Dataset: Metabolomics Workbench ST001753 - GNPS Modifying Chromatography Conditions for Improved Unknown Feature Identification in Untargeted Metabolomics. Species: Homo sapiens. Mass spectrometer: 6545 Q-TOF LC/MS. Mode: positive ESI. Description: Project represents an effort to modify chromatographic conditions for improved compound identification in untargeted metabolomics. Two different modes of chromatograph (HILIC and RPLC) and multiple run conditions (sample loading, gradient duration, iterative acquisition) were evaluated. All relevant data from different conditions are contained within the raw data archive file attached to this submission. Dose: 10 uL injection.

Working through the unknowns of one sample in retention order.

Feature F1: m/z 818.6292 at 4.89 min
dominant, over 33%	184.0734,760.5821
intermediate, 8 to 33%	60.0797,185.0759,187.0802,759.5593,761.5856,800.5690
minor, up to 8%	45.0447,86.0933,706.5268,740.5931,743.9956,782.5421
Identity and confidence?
Tentatively the lipid SM 43:7;O2 (C48H85N2O6P, [M+H]+). The selected precursor is its M+1 isotope peak.

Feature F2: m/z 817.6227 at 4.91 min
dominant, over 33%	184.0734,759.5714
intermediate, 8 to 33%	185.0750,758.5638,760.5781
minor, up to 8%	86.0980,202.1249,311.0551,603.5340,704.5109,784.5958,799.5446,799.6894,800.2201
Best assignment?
C48H86N2O6P+; most likely C48H85N2O6P as [M+H]+. No structure assigned.
Annotated peaks: 760.5781: C46H81O6P+• | 759.5714: C46H80O6P+ loss of C2H6N2 | 704.5109: C45H71NO3P+

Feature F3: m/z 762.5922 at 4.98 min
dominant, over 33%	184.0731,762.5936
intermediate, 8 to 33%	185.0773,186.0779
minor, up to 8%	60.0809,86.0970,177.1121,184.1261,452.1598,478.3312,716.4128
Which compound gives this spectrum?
Likely the lipid PC 34:1 (C42H82NO8P, [M+H]+). The selected precursor is its M+2 isotope peak.

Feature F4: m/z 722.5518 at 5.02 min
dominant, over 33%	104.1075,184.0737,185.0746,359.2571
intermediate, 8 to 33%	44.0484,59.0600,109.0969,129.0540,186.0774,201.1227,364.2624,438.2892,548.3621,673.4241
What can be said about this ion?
Fragments with one fitting formula: 104.1075 C5H14NO+, 59.0600 C2H7N2+, 44.0484 C2H6N+.

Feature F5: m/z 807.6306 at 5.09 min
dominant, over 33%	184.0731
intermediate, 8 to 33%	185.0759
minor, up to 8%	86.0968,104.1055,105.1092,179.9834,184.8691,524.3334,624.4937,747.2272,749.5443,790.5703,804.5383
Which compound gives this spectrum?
Best ion formula, uncertain: C45H89N2NaO6P+. This ion alone may not settle the call.
Annotated peaks: 86.0968: C5H12N+

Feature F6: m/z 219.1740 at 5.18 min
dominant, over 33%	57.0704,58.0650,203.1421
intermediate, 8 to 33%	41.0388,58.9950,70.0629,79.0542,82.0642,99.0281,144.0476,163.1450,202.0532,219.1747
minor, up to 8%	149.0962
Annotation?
C15H23O+; most likely C15H22O as [M+H]+. No structure assigned.
Annotated peaks: 219.1747: C15H23O+ (precursor) | 203.1421: C14H19O+ loss of CH4 | 149.0962: C10H13O+ loss of C5H10 | 79.0542: C6H7+ | 57.0704: C4H9+ | 41.0388: C3H5+

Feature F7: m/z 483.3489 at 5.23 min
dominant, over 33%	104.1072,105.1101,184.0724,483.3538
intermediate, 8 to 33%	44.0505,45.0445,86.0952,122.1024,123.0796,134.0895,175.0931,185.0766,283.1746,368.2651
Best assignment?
Fragments with one fitting formula: 104.1072 C5H14NO+, 86.0952 C5H12N+, 44.0505 C2H6N+.

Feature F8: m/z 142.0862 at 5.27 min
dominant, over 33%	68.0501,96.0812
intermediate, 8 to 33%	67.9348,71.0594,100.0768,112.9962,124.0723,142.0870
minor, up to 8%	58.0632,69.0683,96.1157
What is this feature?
Best ion formula, uncertain: C7H12NO2+. The call may need more than this one scan.
Annotated peaks: 142.0870: C7H12NO2+ (precursor) | 96.0812: C6H10N+ loss of CH2O2 | 68.0501: C4H6N+ loss of C3H6O2
